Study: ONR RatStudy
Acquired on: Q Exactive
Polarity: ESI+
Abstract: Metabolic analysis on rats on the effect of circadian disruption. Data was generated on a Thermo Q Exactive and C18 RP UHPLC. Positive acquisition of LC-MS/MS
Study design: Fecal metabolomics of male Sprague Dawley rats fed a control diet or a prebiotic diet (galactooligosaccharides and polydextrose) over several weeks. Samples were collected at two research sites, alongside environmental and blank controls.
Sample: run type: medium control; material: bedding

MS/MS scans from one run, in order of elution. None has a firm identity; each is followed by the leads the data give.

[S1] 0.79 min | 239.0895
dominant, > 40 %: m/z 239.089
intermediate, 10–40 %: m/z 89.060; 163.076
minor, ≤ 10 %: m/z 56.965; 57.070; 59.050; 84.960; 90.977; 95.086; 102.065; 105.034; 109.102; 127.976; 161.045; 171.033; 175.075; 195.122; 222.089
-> Precursor loses CH2O2 + H2O to 175.075. Low-mass fragments fit 109.102 C8H13+, 95.086 C7H11+, 89.060 C4H9O2+, 59.050 C3H7O+, 57.070 C4H9+. Possible markers: 89.060 (polyethylene glycol unit). Formula: undetermined. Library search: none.

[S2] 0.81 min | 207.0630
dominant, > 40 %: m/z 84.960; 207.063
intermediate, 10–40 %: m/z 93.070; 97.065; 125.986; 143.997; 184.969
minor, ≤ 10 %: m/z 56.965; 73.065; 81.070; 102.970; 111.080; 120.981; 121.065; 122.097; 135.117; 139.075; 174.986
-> Ion formula C9H12NaO4+; adduct and structure open. This ion alone may not settle the call. Much of the strong signal is not assigned to this ion.

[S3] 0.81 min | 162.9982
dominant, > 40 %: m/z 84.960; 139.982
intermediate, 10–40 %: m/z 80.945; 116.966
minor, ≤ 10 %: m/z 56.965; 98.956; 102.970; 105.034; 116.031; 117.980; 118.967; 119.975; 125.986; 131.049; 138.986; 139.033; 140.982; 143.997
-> Likely inorganic or metal-containing ion. This scan alone may not settle the call.

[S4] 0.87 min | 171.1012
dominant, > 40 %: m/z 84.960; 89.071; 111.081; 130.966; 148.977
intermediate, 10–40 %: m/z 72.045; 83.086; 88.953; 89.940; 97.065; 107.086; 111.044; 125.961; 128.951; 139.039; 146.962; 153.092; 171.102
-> Likely formula C9H14O3 ([M+H]+, ion C9H15O3+). Much of the strong signal is not assigned to this ion.

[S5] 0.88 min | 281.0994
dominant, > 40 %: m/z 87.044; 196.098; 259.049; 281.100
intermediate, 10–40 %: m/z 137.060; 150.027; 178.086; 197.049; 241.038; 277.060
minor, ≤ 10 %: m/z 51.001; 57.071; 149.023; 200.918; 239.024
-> Tentative composition C10H13N6O4+. This scan alone may not settle the call.

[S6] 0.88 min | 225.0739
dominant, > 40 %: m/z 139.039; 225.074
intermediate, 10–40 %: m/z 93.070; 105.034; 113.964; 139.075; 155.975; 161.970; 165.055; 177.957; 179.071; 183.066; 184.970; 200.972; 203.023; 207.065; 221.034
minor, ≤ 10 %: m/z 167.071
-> Tentative composition C9H14NaO5+. This ion alone may not settle the call.

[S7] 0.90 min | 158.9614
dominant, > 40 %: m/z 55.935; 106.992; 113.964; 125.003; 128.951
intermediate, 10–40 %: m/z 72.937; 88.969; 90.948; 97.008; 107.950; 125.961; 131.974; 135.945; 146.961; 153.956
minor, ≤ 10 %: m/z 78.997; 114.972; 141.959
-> Likely inorganic or metal-containing ion.

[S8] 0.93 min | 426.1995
dominant, > 40 %: m/z 155.070 [C8H11O3+]; 169.086 [C9H13O3+]; 211.097 [C11H15O4+]; 229.107 [C11H17O5+]
intermediate, 10–40 %: m/z 137.060 [C8H9O2+]; 140.068; 151.076 [C9H11O2+]; 170.089; 179.071 [C10H11O3+]; 183.101 [C10H15O3+]; 197.081 [C10H13O4+]; 212.101; 215.092 [C10H15O5+]
minor, ≤ 10 %: m/z 109.065 [C7H9O+]; 123.080 [C8H11O+]; 133.065 [C9H9O+]; 193.086 [C11H13O3+]; 230.111
-> Likely formula C17H28O11 ([M+NH4]+, ion C17H32NO11+).

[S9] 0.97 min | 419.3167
dominant, > 40 %: m/z 71.086 [C5H11+]; 149.024 [C8H5O3+]
intermediate, 10–40 %: m/z 57.070 [C4H9+]; 85.101 [C6H13+]; 140.069
minor, ≤ 10 %: m/z 90.977; 150.027; 207.063; 235.058; 268.739
-> Likely formula C26H42O4 ([M+H]+, ion C26H43O4+). Class: Benzene and substituted derivatives.
Structure candidates for C26H42O4 [M+H]+, most likely first: Diisononyl phthalate, CC(C)CCCCCCOC(=O)c1ccccc1C(=O)OCCCCCCC(C)C 0.30; Bis(3,5,5-trimethylhexyl) phthalate, CC(CCOC(=O)c1ccccc1C(=O)OCCC(C)CC(C)(C)C)CC(C)(C)C 0.05; bis(2,4-dimethylheptyl) benzene-1,2-dicarboxylate, CCCC(C)CC(C)COC(=O)c1ccccc1C(=O)OCC(C)CC(C)CCC 0.03; none of these 0.62

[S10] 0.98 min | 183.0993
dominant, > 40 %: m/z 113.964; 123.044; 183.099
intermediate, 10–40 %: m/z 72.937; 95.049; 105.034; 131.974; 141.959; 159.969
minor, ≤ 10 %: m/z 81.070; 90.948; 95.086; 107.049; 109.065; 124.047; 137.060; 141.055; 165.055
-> Tentative composition C6H11N6O+. This spectrum alone may not be enough to confirm it.

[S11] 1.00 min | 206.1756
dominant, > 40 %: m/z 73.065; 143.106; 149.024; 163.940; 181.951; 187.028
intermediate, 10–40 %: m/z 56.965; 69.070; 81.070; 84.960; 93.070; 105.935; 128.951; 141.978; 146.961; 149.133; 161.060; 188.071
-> Tentative composition C10H24NO3+. Much of the strong signal is not assigned to this ion.

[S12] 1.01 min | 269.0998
dominant, > 40 %: m/z 107.049 [C7H7O+]; 269.099 [C11H18NaO6+ (precursor)]
intermediate, 10–40 %: m/z 137.060 [C8H9O2+]; 251.090 [C11H16NaO5+]
minor, ≤ 10 %: m/z 69.070; 84.960; 86.061; 108.053; 125.096 [C8H13O+]; 167.070 [C9H11O3+]; 177.055; 178.039; 245.033; 247.053; 257.309
-> Likely formula C11H18O6 ([M+Na]+, ion C11H18NaO6+). This ion alone may not settle the call.

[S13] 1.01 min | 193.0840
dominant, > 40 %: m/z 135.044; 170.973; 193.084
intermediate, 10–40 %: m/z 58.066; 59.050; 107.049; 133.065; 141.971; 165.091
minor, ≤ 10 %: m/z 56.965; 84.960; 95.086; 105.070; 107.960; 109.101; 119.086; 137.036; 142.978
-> Tentative composition C9H14NaO3+. This ion alone may not settle the call.

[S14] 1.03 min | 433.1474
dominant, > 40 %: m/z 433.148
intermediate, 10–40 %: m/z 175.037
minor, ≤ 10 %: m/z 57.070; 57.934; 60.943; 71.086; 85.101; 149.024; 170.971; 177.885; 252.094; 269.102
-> Low-mass fragments fit 85.101 C6H13+, 71.086 C5H11+, 57.070 C4H9+. Formula: undetermined. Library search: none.

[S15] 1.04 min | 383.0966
dominant, > 40 %: m/z 383.094 [C15H20NaO10+ (precursor)]
intermediate, 10–40 %: m/z 185.043 [C6H10NaO5+]; 221.043 [C9H10NaO5+]
minor, ≤ 10 %: m/z 68.062; 85.029 [C4H5O2+]; 88.083; 90.968; 99.076; 124.166
-> Likely Glucosyringic acid, COc1cc(C(=O)O)cc(OC)c1OC1OC(CO)C(O)C(O)C1O or a close isomer (C15H20O10, [M+Na]+). Class: Tannins. This ion alone may not settle the call.
